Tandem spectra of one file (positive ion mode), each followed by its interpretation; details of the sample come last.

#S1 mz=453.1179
55.0551 2
65.0394 2
67.0549 2
69.9464 3
91.0548 4
97.0290 2
100.1125 4
111.0443 5 C6H7O2+
119.0493 6 C8H7O+
123.0444 2
139.0390 100 C7H7O3+
147.0441 18 C9H7O2+
151.0391 2
163.0390 2
177.0552 2
182.1542 2
205.0493 2
289.0711 2
Result: Tentatively Epigallocatechin 3-O-p-coumarate, O=C(C=Cc1ccc(O)cc1)OC1Cc2c(O)cc(O)cc2OC1c1cc(O)c(O)c(O)c1 or a related isomer (C24H20O9, [M+H]+). Likely class: Flavonoids. Energy setting: 27.5.
Candidates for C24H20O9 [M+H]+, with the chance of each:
- Epigallocatechin 3-O-p-coumarate, O=C(C=Cc1ccc(O)cc1)OC1Cc2c(O)cc(O)cc2OC1c1cc(O)c(O)c(O)c1 (0.38)
- not listed (0.62)

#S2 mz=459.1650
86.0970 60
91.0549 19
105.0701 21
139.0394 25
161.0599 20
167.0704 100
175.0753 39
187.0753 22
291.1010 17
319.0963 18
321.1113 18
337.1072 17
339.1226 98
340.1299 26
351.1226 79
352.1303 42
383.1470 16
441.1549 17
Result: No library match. Formula: undetermined. Neutral losses: H2O to 441.1549. Low-mass fragments fit 167.0704 C9H11O3+, 139.0394 C7H7O3+, 105.0701 C8H9+. Energy setting: 27.5.

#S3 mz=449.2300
67.0551 58 C5H7+
71.0864 62 C5H11+
74.0972 33
79.0549 66 C6H7+
81.0706 78 C6H9+
91.0548 32 C7H7+
93.0704 77 C7H9+
95.0858 47 C7H11+
98.9847 41 H4O4P+
99.0809 43 C6H11O+
107.0859 46 C8H11+
119.0861 32 C9H11+
121.1018 29 C9H13+
135.1167 36 C10H15+
151.1117 24 C10H15O+
179.1432 92 C12H19O+
277.2162 79 C18H29O2+ (loss of C3H9O6P)
351.2531 100 C21H35O4+ (loss of H3PO4)
Result: A weak lead: LPA 18:3;O, C21H37O8P, [M+H]+. Energy setting: 27.5.

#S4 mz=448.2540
56.0504 16 C3H6N+
69.0343 19 C4H5O+
85.0290 27 C4H5O2+
95.0860 13 C7H11+
98.0968 14 C6H12N+
107.0861 21 C8H11+
109.0652 18 C7H9O+
109.1016 13 C8H13+
119.0856 14 C9H11+
121.1012 14 C9H13+
149.0958 14 C10H13O+
204.0867 15 C8H14NO5+
250.1801 54 C15H24NO2+ (loss of C6H14O7)
268.1908 85 C15H26NO3+ (loss of C6H12O6)
286.2013 13 C15H28NO4+ (loss of C6H10O5)
287.0548 100
430.2441 25 C21H36NO8+ (loss of H2O)
448.2544 62 precursor
Result: Best ion formula, uncertain: C21H38NO9+. Energy setting: 27.5.

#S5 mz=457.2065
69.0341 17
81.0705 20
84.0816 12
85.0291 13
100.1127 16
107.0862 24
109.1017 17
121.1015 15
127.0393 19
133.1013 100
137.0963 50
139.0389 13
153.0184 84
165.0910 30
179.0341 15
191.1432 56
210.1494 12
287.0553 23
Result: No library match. Formula: undetermined. Neutral losses: C12H20O10 to 133.1013. Low-mass fragments fit 165.0910 C10H13O2+, 139.0389 C7H7O3+, 137.0963 C9H13O+, 133.1013 C10H13+, 127.0393 C6H7O3+, 121.1015 C9H13+, 109.1017 C8H13+. Energy setting: 27.5.

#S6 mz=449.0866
91.0546 1
123.0443 11 C7H7O2+
147.0441 3
213.0547 10 C13H9O3+
223.0397 1
241.0496 6 C14H9O4+
269.0446 16 C15H9O5+ (loss of C9H8O4)
269.1268 2
270.0507 2
285.0392 3
287.0551 6 C15H11O6+ (loss of C9H6O3)
287.1398 3
297.0394 100 C16H9O6+ (loss of C8H8O3)
298.0452 5
311.0539 2
327.0501 6 C17H11O7+ (loss of C7H6O2)
339.0491 1
449.0868 47 precursor
Result: [M+H]+ of C24H16O9, probably Mururin A, O=c1cc2oc3cc4c(c5oc(O)cc(c2cc1O)c35)CC(O)C(c1ccc(O)c(O)c1)O4. Energy setting: 27.5.
Candidates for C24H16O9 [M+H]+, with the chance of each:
- Mururin A, O=c1cc2oc3cc4c(c5oc(O)cc(c2cc1O)c35)CC(O)C(c1ccc(O)c(O)c1)O4 (0.76)
- not listed (0.24)

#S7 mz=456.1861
70.0658 39 C4H8N+
85.0291 31 C4H5O2+
86.0972 37 C5H12N+
100.0762 30 C5H10NO+
109.1016 28 C8H13+
127.0391 29 C6H7O3+
137.0598 69 C8H9O2+
146.0811 56 C6H12NO3+
153.0182 100 C7H5O4+
165.0911 36 C10H13O2+
208.0968 36 C11H14NO3+
230.0793 31 C10H14O6+•
280.1063 27
310.1147 28
334.1132 39 C13H20NO9+ (loss of C8H10O)
352.1263 55
408.1923 27
419.0279 32
Result: Best ion formula, uncertain: C21H30NO10+. Energy setting: 27.5.

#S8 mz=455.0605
68.9978 1
79.0185 8 C5H3O+
97.0288 2
121.0287 2
125.0235 4 C6H5O3+
137.0234 5 C7H5O3+
143.0339 10 C6H7O4+
153.0182 100 C7H5O4+
154.0215 1
165.0185 3
201.0545 3
229.0494 8 C13H9O4+
257.0442 5 C14H9O5+ (loss of C8H6O6)
275.0544 1
285.0398 4
303.0498 83 C15H11O7+ (loss of C7H4O4)
304.0538 4
455.0609 25 precursor
Result: Tentatively O=C(Oc1cc(-c2oc3cc(O)cc(O)c3c(=O)c2O)ccc1O)c1cc(O)c(O)c(O)c1 or a related isomer (C22H14O11, [M+H]+). Energy setting: 27.5.
Candidates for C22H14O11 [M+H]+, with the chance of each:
- O=C(Oc1c(-c2ccc(O)c(O)c2)oc2cc(O)cc(O)c2c1=O)c1cc(O)c(O)c(O)c1 (0.10)
- O=C(Oc1cc(-c2oc3cc(O)cc(O)c3c(=O)c2O)ccc1O)c1cc(O)c(O)c(O)c1 (0.05)
- O=C(Oc1cc(O)c2c(=O)c(O)c(-c3ccc(O)c(O)c3)oc2c1)c1cc(O)c(O)c(O)c1 (0.04)
- O=C(Oc1c(-c2ccc(O)c(O)c2)oc2cc(O)cc(O)c2c1=O)c1c(O)cc(O)cc1O (0.03)
- not listed (0.78)

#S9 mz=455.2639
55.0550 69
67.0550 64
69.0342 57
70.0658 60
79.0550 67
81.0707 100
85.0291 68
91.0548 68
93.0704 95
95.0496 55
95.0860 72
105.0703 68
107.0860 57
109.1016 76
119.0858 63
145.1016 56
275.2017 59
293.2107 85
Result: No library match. Formula: undetermined. Neutral losses: C6H10O5 to 293.2107, C6H12O6 to 275.2017. Low-mass fragments fit 145.1016 C11H13+, 119.0858 C9H11+, 109.1016 C8H13+, 107.0860 C8H11+, 105.0703 C8H9+, 95.0860 C7H11+, 95.0496 C6H7O+. Energy setting: 27.5.

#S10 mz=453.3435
55.0551 17 C4H7+
81.0705 3
82.0659 4 C5H8N+
83.0862 13 C6H11+
93.0703 3
100.0762 5 C5H10NO+
100.1125 85 C6H14N+
111.0443 10 C6H7O2+
127.0872 3
128.0707 5 C6H10NO2+
139.0865 4 C7H11N2O+
182.1541 26 C11H20NO+
209.1647 25 C12H21N2O+
210.1487 24 C12H20NO2+
226.1913 9 C12H24N3O+
336.2291 6 C18H30N3O3+ (loss of C6H15NO)
435.3325 29 C24H43N4O3+ (loss of H2O)
453.3435 100 precursor
Result: Tentatively O=C1CCCCC(=O)NCCCCCCNC(=O)CCCCC(=O)NCCCCCCN1 (C24H44N4O4, [M+H]+). Energy setting: 27.5.
Candidates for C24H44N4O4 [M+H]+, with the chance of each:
- O=C1CCCCC(=O)NCCCCCCNC(=O)CCCCC(=O)NCCCCCCN1 (0.64)
- O=C1CCCCCNC(=O)CCCCCNC(=O)CCCCCNC(=O)CCCCCN1 (0.03)
- not listed (0.33)

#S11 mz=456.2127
86.0971 21 C5H12N+
107.0496 5 C7H7O+
110.0718 10 C5H8N3+
118.0655 7 C8H8N+
119.0733 68 C8H9N+•
134.0602 17 C8H8NO+
135.0681 8
147.0440 8 C9H7O2+
156.0768 10 C6H10N3O2+
176.0711 6 C10H10NO2+
252.1018 14 C16H14NO2+
254.1174 19 C16H16NO2+
256.0972 5 C15H14NO3+
269.1283 36 C16H17N2O2+ (loss of C8H13NO4)
298.1063 6
315.1338 100 C17H19N2O4+ (loss of C7H11NO2)
428.2184 26 C23H30N3O5+ (loss of CO)
439.1873 5 C24H27N2O6+ (loss of NH3)
Result: Tentatively Renieramide, CC(C)CC1NC(=O)C(N)Cc2ccc(O)c(c2)Oc2ccc(cc2)CC(C(=O)O)NC1=O or a related isomer (C24H29N3O6, [M+H]+). Energy setting: 27.5.
Candidates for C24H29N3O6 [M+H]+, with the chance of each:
- Renieramide, CC(C)CC1NC(=O)C(N)Cc2ccc(O)c(c2)Oc2ccc(cc2)CC(C(=O)O)NC1=O (0.35)
- CCC(C)C1NC(=O)C(N)Cc2ccc(O)c(c2)Oc2ccc(cc2)CC(C(=O)O)NC1=O (in silico) (0.07)
- not listed (0.58)

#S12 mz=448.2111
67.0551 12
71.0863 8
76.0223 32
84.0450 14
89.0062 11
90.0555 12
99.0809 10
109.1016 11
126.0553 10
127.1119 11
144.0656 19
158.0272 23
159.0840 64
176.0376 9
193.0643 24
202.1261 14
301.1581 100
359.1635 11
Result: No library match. Formula: undetermined. Low-mass fragments fit 144.0656 C6H10NO3+, 127.1119 C8H15O+, 126.0553 C6H8NO2+, 109.1016 C8H13+, 99.0809 C6H11O+. Energy setting: 27.5.

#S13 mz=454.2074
55.0552 2
58.0660 2
70.0659 100
85.0291 3
100.1126 5
139.0391 8 C7H7O3+
161.0964 2
171.0810 2
175.0755 4
182.1541 3
189.0910 10 C12H13O2+
210.1494 4
217.0859 22 C13H13O3+
235.0964 33 C13H15O4+
265.1171 4
292.1543 21 C16H22NO4+ (loss of C6H10O5)
436.3161 3
454.2076 46 precursor
Result: Best ion formula, uncertain: C22H32NO9+. The call may need more than this one scan. Energy setting: 27.5.

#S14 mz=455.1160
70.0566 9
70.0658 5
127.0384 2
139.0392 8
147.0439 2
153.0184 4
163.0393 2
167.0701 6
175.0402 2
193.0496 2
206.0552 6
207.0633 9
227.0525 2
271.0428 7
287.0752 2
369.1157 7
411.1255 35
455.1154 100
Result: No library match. Formula: undetermined. Neutral losses: CO2 to 411.1255, C3H2O3 to 369.1157. Low-mass fragments fit 139.0392 C7H7O3+. Energy setting: 27.5.

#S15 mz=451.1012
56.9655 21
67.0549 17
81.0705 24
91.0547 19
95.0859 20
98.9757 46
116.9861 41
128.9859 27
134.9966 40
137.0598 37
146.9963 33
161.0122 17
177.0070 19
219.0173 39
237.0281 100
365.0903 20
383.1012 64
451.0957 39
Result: Reads as calcium adduct ion (CaC15H25NO12+). Energy setting: 27.5.

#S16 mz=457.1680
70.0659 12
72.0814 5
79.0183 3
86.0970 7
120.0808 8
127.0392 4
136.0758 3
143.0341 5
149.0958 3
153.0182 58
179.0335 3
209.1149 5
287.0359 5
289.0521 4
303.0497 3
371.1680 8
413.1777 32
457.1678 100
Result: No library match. Formula: undetermined. Neutral losses: CO2 to 413.1777, C3H2O3 to 371.1680. Low-mass fragments fit 143.0341 C6H7O4+, 136.0758 C8H10NO+, 127.0392 C6H7O3+, 120.0808 C8H10N+. Energy setting: 27.5.

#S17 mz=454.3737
55.0550 4
57.0708 34 C4H9+
71.0863 25 C5H11+
73.0654 4
81.0703 4 C6H9+
83.0861 5 C6H11+
85.1019 19 C6H13+
89.0603 100 C4H9O2+
97.1017 4 C7H13+
99.1172 4 C7H15+
107.0707 7 C4H11O3+
130.0859 4
133.0861 42 C6H13O3+
155.1791 4
177.1121 12 C8H17O4+
243.2326 9 C15H31O2+
283.1758 10 C12H27O7+ (loss of C11H25N)
437.3476 12 C23H49O7+ (loss of NH3)
Result: Tentatively CCCCCCCCCCCOCCOCCOCCOCCOCCOCCO or a related isomer (C23H48O7, [M+NH4]+). Energy setting: 27.5.
Candidates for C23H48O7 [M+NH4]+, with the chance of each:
- CCCCCCCCCCCOCCOCCOCCOCCOCCOCCO (0.66)
- not listed (0.34)

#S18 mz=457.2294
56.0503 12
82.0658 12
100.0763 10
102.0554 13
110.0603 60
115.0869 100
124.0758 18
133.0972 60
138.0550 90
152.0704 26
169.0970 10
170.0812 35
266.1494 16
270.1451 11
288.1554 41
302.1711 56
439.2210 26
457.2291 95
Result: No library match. Formula candidates: C20H33N4O8+ (82% of fragment height). The first would be C20H32N4O8 as [M+H]+. Assuming C20H33N4O8+: main product ions: 302.1711 C13H24N3O5+, 288.1554 C12H22N3O5+, 270.1451 C12H20N3O4+, 266.1494 C13H20N3O3+, 170.0812 C8H12NO3+, 169.0970 C8H13N2O2+, 152.0704 C8H10NO2+, 138.0550 C7H8NO2+, 133.0972 C5H13N2O2+, 124.0758 C7H10NO+, 115.0869 C5H11N2O+, 110.0603 C6H8NO+, 102.0554 C4H8NO2+, 100.0763 C5H10NO+, 82.0658 C5H8N+, 56.0503 C3H6N+. Energy setting: 27.5.

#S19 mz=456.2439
57.0342 11 C3H5O+
57.0708 98 C4H9+
69.0343 29 C4H5O+
70.0659 24
85.0288 26 C4H5O2+
85.0653 53 C5H9O+
86.0968 15
87.0447 17 C4H7O2+
97.0289 26 C5H5O2+
115.0393 24 C5H7O3+
124.0758 12
133.0497 21 C5H9O4+
137.0596 28 C8H9O2+
145.1224 100 C8H17O2+
153.0185 37 C7H5O4+
164.0705 12 C9H10NO2+
191.1437 11 C13H19O+
315.1332 15
Result: Best ion formula, uncertain: C19H38NO11+. Energy setting: 27.5.

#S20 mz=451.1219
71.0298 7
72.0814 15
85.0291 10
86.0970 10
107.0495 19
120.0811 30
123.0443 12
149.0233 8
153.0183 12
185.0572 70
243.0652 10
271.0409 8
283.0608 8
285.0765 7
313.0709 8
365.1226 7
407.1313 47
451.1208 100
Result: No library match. Formula: undetermined. Neutral losses: CO2 to 407.1313, C3H2O3 to 365.1226. Low-mass fragments fit 123.0443 C7H7O2+, 120.0811 C8H10N+, 107.0495 C7H7O+, 86.0970 C5H12N+. Energy setting: 27.5.

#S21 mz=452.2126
69.0342 17 C4H5O+
69.0707 95 C5H9+
70.0657 19
71.0498 14 C4H7O+
81.0341 14 C5H5O+
81.0705 28 C6H9+
85.0290 39 C4H5O2+
93.0703 16 C7H9+
97.0288 19 C5H5O2+
97.0653 100 C6H9O+
105.0188 26 C3H5O4+
109.0288 14 C6H5O2+
109.1015 18 C8H13+
123.0442 16 C7H7O2+
127.0392 40 C6H7O3+
145.0493 15 C6H9O4+
151.1119 17 C10H15O+
153.0181 14 C7H5O4+
Result: Ion C19H34NO11+, likely [M+NH4]+ of C19H30O11; structure open. Energy setting: 27.5.

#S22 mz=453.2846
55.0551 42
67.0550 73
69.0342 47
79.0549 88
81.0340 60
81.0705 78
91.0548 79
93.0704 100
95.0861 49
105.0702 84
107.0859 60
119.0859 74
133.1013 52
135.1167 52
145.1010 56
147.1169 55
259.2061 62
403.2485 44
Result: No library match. Formula: undetermined. Low-mass fragments fit 147.1169 C11H15+, 145.1010 C11H13+, 135.1167 C10H15+, 133.1013 C10H13+, 119.0859 C9H11+, 107.0859 C8H11+, 105.0702 C8H9+, 95.0861 C7H11+, 93.0704 C7H9+, 81.0340 C5H5O+. Energy setting: 27.5.

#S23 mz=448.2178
69.0705 9 C5H9+
70.0476 10
79.0548 10 C6H7+
81.0705 11 C6H9+
85.0289 10 C4H5O2+
93.0704 12 C7H9+
105.0701 14 C8H9+
107.0859 11 C8H11+
121.0650 10 C8H9O+
145.1012 30 C11H13+
163.1117 100 C11H15O+
173.0962 31 C12H13O+
187.1115 13 C13H15O+
191.1071 20 C12H15O2+
215.1073 12 C14H15O2+
233.1169 49 C14H17O3+
287.0550 87
303.0491 15
Result: Ion C20H34NO10+, likely [M+NH4]+ of C20H30O10; structure open. Energy setting: 27.5.
Candidates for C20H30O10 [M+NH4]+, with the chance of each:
- CC(C=CC(=O)O)=CC=CCC(OC1OC(CO)C(O)C(O)C1O)C(C)CC(=O)O (0.44)
- not listed (0.56)

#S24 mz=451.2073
85.0292 2
91.0547 2
106.0655 2
118.0654 3
120.0810 13 C8H10N+
124.0759 8 C7H10NO+
134.0601 6 C8H8NO+
136.0757 4
146.0599 2
147.0678 2
148.0756 12 C9H10NO+
164.0706 63 C9H10NO2+
166.0867 3
215.1539 2
243.1494 8 C15H19N2O+
245.1650 3
271.1441 23 C16H19N2O2+ (loss of C6H12O6)
289.1546 100 C16H21N2O3+ (loss of C6H10O5)
Result: Best ion formula, uncertain: C22H31N2O8+. Energy setting: 27.5.

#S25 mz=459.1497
69.0343 42 C4H5O+
81.0341 56 C5H5O+
85.0290 100 C4H5O2+
87.0083 44 C3H3O3+
97.0290 40 C5H5O2+
105.0185 27 C3H5O4+
109.0288 42 C6H5O2+
127.0391 70 C6H7O3+
145.0497 29 C6H9O4+
151.0388 27 C8H7O3+
155.0339 33 C7H7O4+
159.0288 29 C6H7O5+
195.1017 65 C11H15O3+
211.0963 92 C11H15O4+
235.0961 46 C13H15O4+
253.1071 43 C13H17O5+
277.1073 32 C15H17O5+ (loss of C5H10O7)
280.1429 26
Result: Ion C20H27O12+, likely [M+H]+ of C20H26O12; structure open. Energy setting: 27.5.

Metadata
Source given for the study: Indigofera bungeana
Mass spectrometer: Q Exactive
Data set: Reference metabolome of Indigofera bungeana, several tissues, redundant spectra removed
